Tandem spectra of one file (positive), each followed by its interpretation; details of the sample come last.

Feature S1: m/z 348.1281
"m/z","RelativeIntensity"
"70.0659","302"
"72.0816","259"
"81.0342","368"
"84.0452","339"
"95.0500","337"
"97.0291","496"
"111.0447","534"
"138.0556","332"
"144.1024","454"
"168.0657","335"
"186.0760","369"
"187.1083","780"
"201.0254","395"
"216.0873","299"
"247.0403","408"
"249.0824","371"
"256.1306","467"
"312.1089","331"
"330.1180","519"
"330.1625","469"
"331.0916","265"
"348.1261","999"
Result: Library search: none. No confident formula. Precursor loses H2O to 330.1180, 2 H2O to 312.1089, C6H10O5 to 186.0760, C6H12O6 to 168.0657. By mass alone: 144.1024 C7H14NO2+, 138.0556 C7H8NO2+, 111.0447 C6H7O2+, 97.0291 C5H5O2+, 95.0500 C6H7O+, 84.0452 C4H6NO+, 81.0342 C5H5O+, 72.0816 C4H10N+, 70.0659 C4H8N+. Often a marker: 84.0452 (glutamate or glutamine fragment), 70.0659 (proline immonium); isomers are possible. RT = 3.4 min

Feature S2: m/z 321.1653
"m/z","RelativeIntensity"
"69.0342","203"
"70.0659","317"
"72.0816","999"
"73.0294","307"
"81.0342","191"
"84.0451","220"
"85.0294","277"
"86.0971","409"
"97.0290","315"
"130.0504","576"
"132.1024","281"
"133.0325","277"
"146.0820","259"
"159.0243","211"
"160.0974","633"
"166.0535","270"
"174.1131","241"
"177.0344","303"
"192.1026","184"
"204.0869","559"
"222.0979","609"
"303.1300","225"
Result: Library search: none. Ranked ion formulas (unconfirmed): C13H25N2O7+, score 0.47. By mass alone: 174.1131 C8H16NO3+, 160.0974 C7H14NO3+, 146.0820 C6H12NO3+, 132.1024 C6H14NO2+, 130.0504 C5H8NO3+, 97.0290 C5H5O2+, 86.0971 C5H12N+, 85.0294 C4H5O2+, 84.0451 C4H6NO+, 81.0342 C5H5O+, 73.0294 C3H5O2+, 72.0816 C4H10N+, 70.0659 C4H8N+, 69.0342 C4H5O+. Often a marker: 86.0971 (leucine or isoleucine immonium), 84.0451 (glutamate or glutamine fragment), 70.0659 (proline immonium); isomers are possible. RT = 3.5 min

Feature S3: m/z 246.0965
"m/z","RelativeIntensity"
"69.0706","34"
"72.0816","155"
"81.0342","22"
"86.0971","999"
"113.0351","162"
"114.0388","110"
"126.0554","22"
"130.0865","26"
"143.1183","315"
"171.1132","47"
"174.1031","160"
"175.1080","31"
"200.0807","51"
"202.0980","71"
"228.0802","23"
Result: Tentative composition C10H16NO6+. This ion alone may not settle the call. Confidence 0.66. RT = 3.5 min.
Peak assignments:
  72.0816 = C4H10N+
  86.0971 = C5H12N+

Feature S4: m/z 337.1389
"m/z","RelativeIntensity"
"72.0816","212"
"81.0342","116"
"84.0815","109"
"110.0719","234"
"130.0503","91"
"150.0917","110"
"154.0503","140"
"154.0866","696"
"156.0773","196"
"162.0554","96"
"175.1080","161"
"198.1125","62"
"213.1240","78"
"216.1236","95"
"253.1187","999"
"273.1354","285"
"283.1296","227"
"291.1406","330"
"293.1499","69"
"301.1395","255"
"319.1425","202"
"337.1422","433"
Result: Tentative composition C16H21N2O6+. This scan alone may not settle the call. Confidence 0.71. RT = 3.4 min.
Peak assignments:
  72.0816 = C4H10N+
  81.0342 = C5H5O+
  84.0815 = C5H10N+
  130.0503 = C5H8NO3+
  150.0917 = C9H12NO+
  154.0503 = C7H8NO3+
  154.0866 = C8H12NO2+
  162.0554 = C9H8NO2+
  175.1080 = C7H15N2O3+
  198.1125 = C10H16NO3+
  213.1240 = C10H17N2O3+
  216.1236 = C10H18NO4+
  253.1187 = C12H17N2O4+ (loss of C4H4O2)
  283.1296 = C13H19N2O5+ (loss of C3H2O)
  293.1499 = C15H21N2O4+ (loss of CO2)
  337.1422 = precursor

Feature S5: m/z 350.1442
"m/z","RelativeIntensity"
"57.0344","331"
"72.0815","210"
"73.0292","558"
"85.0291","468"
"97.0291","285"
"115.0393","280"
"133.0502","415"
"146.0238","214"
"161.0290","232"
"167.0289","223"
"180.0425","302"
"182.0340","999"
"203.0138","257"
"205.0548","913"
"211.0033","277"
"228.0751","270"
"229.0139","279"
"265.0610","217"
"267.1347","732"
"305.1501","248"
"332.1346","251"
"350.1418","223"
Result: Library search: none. No confident formula. Precursor loses H2O to 332.1346. By mass alone: 133.0502 C5H9O4+, 115.0393 C5H7O3+, 97.0291 C5H5O2+, 85.0291 C4H5O2+, 73.0292 C3H5O2+, 72.0815 C4H10N+, 57.0344 C3H5O+. RT = 3.5 min

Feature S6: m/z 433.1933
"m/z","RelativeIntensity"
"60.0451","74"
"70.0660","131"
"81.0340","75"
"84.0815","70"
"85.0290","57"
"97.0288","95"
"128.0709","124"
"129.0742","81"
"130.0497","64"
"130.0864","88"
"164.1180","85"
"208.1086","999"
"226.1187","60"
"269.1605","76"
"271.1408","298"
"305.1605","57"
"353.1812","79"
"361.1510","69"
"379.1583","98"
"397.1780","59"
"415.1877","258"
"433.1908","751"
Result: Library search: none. No confident formula. Precursor loses C6H10O5 to 271.1408. By mass alone: 128.0709 C6H10NO2+, 97.0288 C5H5O2+, 85.0290 C4H5O2+, 84.0815 C5H10N+, 81.0340 C5H5O+, 70.0660 C4H8N+, 60.0451 C2H6NO+. RT = 3.4 min

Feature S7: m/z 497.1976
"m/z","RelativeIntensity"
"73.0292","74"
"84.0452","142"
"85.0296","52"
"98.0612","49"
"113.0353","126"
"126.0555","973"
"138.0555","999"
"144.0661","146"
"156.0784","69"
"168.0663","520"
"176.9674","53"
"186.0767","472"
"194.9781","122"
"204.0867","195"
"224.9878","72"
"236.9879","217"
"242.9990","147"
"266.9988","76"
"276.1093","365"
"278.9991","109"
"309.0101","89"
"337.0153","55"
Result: [M+H]+ of C19H32N2O13; probably (NAG)(NAM)-None, CC(=O)NC1C(OC2C(CO)OC(O)C(NC(C)=O)C2OC(C)C(=O)O)OC(CO)C(O)C1O or a near isomer. Class: Organooxygen compounds. Confidence 0.74. RT = 3.4 min.
Possible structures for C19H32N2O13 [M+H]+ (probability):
  (NAG)(NAM)-None, CC(=O)NC1C(OC2C(CO)OC(O)C(NC(C)=O)C2OC(C)C(=O)O)OC(CO)C(O)C1O 16%
  beta-MurNAc-(1->4)-GlcpNAc, CC(=O)NC1C(O)OC(CO)C(OC2OC(CO)C(O)C(OC(C)C(=O)O)C2NC(C)=O)C1O 15%
  other 69%
Peak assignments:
  73.0292 = C3H5O2+
  84.0452 = C4H6NO+
  85.0296 = C4H5O2+
  98.0612 = C5H8NO+
  113.0353 = C4H5N2O2+
  126.0555 = C6H8NO2+
  138.0555 = C7H8NO2+
  144.0661 = C6H10NO3+
  168.0663 = C8H10NO3+
  176.9674 = C4HO8+
  186.0767 = C8H12NO4+
  194.9781 = C4H3O9+
  204.0867 = C8H14NO5+
  224.9878 = C5H5O10+
  236.9879 = C6H5O10+
  242.9990 = C5H7O11+
  266.9988 = C7H7O11+
  276.1093 = C11H18NO7+
  278.9991 = C8H7O11+
  309.0101 = C9H9O12+

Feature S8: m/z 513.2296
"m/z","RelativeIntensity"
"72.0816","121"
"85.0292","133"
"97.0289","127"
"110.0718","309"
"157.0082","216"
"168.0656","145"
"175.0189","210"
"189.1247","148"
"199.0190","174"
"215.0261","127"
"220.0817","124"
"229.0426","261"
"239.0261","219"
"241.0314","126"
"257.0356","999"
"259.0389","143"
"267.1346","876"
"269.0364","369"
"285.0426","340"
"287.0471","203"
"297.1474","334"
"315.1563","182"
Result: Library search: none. No confident formula. Precursor loses C12H20O10 to 189.1247. By mass alone: 110.0718 C5H8N3+, 97.0289 C5H5O2+, 85.0292 C4H5O2+, 72.0816 C4H10N+. Often a marker: 110.0718 (histidine immonium); isomers are possible. RT = 3.4 min

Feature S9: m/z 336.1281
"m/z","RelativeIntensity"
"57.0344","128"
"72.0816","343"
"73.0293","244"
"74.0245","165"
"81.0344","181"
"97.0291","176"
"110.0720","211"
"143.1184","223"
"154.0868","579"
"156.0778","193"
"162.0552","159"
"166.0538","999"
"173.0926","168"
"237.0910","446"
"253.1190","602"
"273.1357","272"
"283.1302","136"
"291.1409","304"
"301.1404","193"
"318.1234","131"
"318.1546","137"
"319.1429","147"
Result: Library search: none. No confident formula. By mass alone: 173.0926 C7H13N2O3+, 156.0778 C6H10N3O2+, 154.0868 C8H12NO2+, 143.1184 C7H15N2O+, 110.0720 C5H8N3+, 97.0291 C5H5O2+, 81.0344 C5H5O+, 74.0245 C2H4NO2+, 73.0293 C3H5O2+, 72.0816 C4H10N+, 57.0344 C3H5O+. Often a marker: 110.0720 (histidine immonium); isomers are possible. RT = 3.4 min

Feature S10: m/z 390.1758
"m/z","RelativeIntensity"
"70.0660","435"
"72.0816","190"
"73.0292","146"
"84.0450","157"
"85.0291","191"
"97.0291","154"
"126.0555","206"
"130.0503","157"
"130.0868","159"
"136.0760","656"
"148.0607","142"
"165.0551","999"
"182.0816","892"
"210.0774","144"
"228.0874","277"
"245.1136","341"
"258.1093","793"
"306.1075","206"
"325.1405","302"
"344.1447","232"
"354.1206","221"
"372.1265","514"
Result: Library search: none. No confident formula. By mass alone: 136.0760 C8H10NO+, 130.0868 C6H12NO2+, 130.0503 C5H8NO3+, 126.0555 C6H8NO2+, 97.0291 C5H5O2+, 85.0291 C4H5O2+, 84.0450 C4H6NO+, 73.0292 C3H5O2+, 72.0816 C4H10N+, 70.0660 C4H8N+. Often a marker: 136.0760 (tyrosine immonium), 84.0450 (glutamate or glutamine fragment), 70.0660 (proline immonium); isomers are possible. RT = 3.5 min

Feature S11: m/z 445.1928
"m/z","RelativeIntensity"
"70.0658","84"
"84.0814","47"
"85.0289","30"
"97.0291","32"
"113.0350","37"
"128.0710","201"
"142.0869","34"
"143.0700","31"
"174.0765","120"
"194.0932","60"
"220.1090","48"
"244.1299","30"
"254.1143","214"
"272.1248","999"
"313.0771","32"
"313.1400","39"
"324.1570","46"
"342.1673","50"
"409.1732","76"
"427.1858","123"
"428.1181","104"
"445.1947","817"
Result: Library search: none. Ranked ion formulas (unconfirmed): C18H29N4O9+, score 0.58. Top candidate: [M+H]+ of C18H28N4O9. Under C18H29N4O9+: peaks explained: 427.1858 C18H27N4O8+, 409.1732 C18H25N4O7+, 342.1673 C15H24N3O6+, 324.1570 C15H22N3O5+, 272.1248 C11H18N3O5+, 254.1143 C11H16N3O4+, 220.1090 C11H14N3O2+, 194.0932 C9H12N3O2+, 174.0765 C7H12NO4+, 128.0710 C6H10NO2+, 84.0814 C5H10N+, 70.0658 C4H8N+. RT = 3.5 min

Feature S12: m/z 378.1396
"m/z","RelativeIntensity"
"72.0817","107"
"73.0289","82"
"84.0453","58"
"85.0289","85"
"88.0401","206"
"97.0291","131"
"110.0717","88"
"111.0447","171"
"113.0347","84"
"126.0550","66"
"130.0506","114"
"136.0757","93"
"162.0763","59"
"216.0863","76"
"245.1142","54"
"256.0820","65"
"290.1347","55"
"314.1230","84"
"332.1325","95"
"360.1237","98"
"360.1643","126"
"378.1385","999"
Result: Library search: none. No confident formula. By mass alone: 130.0506 C5H8NO3+, 113.0347 C4H5N2O2+, 111.0447 C6H7O2+, 110.0717 C5H8N3+, 97.0291 C5H5O2+, 88.0401 C3H6NO2+, 85.0289 C4H5O2+, 84.0453 C4H6NO+, 73.0289 C3H5O2+, 72.0817 C4H10N+. Often a marker: 110.0717 (histidine immonium), 84.0453 (glutamate or glutamine fragment); isomers are possible. RT = 3.4 min

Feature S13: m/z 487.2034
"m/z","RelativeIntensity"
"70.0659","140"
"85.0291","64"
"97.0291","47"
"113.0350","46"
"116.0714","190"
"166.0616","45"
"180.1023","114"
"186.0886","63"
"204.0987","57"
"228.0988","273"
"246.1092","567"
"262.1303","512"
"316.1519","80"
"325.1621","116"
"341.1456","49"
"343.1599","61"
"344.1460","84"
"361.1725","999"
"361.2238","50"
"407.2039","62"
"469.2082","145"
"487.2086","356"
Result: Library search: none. Ranked ion formulas (unconfirmed): C20H31N4O10+, score 0.11. By mass alone: 116.0714 C5H10NO2+, 85.0291 C4H5O2+, 70.0659 C4H8N+. RT = 3.4 min

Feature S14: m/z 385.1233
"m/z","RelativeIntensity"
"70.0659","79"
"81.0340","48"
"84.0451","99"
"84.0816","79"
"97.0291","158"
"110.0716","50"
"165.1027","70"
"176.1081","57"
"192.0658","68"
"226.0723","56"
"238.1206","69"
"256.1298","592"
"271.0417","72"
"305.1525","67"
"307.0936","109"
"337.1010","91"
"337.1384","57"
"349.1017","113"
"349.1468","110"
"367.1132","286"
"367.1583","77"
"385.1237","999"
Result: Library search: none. Ranked ion formulas (unconfirmed): C10H22N6O8P+, score 0.28. By mass alone: 110.0716 C5H8N3+, 97.0291 C5H5O2+, 84.0816 C5H10N+, 84.0451 C4H6NO+, 81.0340 C5H5O+, 70.0659 C4H8N+. Often a marker: 84.0451 (glutamate or glutamine fragment); isomers are possible. RT = 3.5 min

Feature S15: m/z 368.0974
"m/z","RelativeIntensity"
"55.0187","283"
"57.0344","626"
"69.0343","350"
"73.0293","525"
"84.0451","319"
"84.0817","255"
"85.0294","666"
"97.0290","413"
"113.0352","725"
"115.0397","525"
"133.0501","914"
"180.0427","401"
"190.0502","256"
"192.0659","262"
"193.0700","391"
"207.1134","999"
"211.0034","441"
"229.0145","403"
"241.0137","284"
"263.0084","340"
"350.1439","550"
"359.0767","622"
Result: Tentative composition C16H18NO9+. Confidence 0.56. RT = 3.5 min.
Peak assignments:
  55.0187 = C3H3O+
  57.0344 = C3H5O+
  69.0343 = C4H5O+
  73.0293 = C3H5O2+
  84.0451 = C4H6NO+
  84.0817 = C5H10N+
  85.0294 = C4H5O2+
  97.0290 = C5H5O2+
  115.0397 = C5H7O3+
  133.0501 = C5H9O4+
  180.0427 = C9H8O4+•
  190.0502 = C10H8NO3+
  192.0659 = C10H10NO3+

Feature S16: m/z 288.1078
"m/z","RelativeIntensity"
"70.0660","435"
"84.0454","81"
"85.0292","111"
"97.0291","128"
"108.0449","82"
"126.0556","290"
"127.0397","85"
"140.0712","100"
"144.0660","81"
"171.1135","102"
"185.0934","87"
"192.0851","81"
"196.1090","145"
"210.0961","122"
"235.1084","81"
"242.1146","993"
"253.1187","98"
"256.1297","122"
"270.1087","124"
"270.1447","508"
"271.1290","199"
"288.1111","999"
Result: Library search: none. No confident formula. Precursor loses C6H10O5 to 126.0556, C8H13NO5 to 85.0292. By mass alone: 144.0660 C6H10NO3+, 140.0712 C7H10NO2+, 127.0397 C6H7O3+, 126.0556 C6H8NO2+, 108.0449 C6H6NO+, 97.0291 C5H5O2+, 85.0292 C4H5O2+, 84.0454 C4H6NO+, 70.0660 C4H8N+. Often a marker: 70.0660 (proline immonium); isomers are possible. RT = 3.4 min

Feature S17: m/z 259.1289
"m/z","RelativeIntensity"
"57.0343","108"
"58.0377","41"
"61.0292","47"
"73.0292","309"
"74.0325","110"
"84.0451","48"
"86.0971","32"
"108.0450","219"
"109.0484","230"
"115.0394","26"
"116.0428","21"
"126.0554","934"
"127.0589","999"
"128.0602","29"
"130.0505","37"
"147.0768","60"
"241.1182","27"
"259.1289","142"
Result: Tentative composition C11H19N2O5+. Confidence 0.52. RT = 3.4 min.
Peak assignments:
  57.0343 = C3H5O+
  61.0292 = C2H5O2+
  73.0292 = C3H5O2+
  84.0451 = C4H6NO+
  108.0450 = C6H6NO+
  126.0554 = C6H8NO2+
  147.0768 = C5H11N2O3+
  259.1289 = precursor

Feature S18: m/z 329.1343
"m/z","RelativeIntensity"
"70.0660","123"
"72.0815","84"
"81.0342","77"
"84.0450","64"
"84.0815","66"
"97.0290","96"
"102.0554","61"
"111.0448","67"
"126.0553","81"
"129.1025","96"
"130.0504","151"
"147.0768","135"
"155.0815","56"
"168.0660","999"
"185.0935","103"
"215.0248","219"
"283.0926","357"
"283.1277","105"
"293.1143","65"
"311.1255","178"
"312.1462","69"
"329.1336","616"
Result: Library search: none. No confident formula. Precursor loses H2O to 311.1255. By mass alone: 168.0660 C8H10NO3+, 147.0768 C5H11N2O3+, 130.0504 C5H8NO3+, 129.1025 C6H13N2O+, 126.0553 C6H8NO2+, 111.0448 C6H7O2+, 102.0554 C4H8NO2+, 97.0290 C5H5O2+, 84.0815 C5H10N+, 84.0450 C4H6NO+, 81.0342 C5H5O+, 72.0815 C4H10N+, 70.0660 C4H8N+. RT = 3.5 min

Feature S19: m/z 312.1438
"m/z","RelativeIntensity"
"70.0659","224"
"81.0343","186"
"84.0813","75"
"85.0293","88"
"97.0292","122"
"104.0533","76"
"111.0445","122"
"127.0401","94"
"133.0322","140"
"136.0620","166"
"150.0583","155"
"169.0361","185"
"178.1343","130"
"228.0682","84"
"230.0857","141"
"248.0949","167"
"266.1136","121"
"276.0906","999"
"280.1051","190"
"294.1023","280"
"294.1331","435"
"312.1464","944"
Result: Tentative composition C15H22NO6+. This ion alone may not settle the call. RT = 3.4 min

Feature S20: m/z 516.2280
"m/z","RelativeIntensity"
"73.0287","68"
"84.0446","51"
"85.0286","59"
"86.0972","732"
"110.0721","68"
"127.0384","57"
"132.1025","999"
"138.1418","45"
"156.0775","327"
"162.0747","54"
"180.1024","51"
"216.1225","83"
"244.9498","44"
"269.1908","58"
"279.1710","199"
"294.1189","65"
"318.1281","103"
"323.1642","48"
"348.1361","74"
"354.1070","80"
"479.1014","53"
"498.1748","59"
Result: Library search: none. No confident formula. By mass alone: 156.0775 C6H10N3O2+, 132.1025 C6H14NO2+, 110.0721 C5H8N3+, 86.0972 C5H12N+, 85.0286 C4H5O2+, 84.0446 C4H6NO+, 73.0287 C3H5O2+. Often a marker: 86.0972 (leucine or isoleucine immonium); isomers are possible. RT = 3.5 min

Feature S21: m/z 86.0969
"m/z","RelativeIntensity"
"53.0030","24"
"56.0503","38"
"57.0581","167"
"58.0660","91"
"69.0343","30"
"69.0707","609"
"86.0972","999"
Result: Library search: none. No confident formula. Precursor loses NH3 to 69.0707, C2H4 to 58.0660. By mass alone: 69.0707 C5H9+, 58.0660 C3H8N+, 56.0503 C3H6N+. RT = 3.4 min

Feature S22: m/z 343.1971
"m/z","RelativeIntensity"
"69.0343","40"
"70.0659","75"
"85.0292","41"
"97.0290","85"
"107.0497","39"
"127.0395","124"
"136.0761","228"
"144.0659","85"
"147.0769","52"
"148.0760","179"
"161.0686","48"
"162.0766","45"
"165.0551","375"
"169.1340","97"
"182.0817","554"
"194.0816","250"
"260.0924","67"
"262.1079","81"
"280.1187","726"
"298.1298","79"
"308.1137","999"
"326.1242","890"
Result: Tentative composition C15H27N4O5+. This spectrum alone may not be enough to confirm it. RT = 3.5 min

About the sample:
Source given for the study: cereal vinegar sediment (food)
Acquired on: Q Exactive HF-X
Preparation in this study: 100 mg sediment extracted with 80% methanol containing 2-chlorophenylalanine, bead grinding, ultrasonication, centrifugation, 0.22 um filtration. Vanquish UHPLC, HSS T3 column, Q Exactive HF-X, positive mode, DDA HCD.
Run details: extract: 80% methanol; method: positive mode, HSS T3, Q Exactive HF-X; material: cereal vinegar sediment
Data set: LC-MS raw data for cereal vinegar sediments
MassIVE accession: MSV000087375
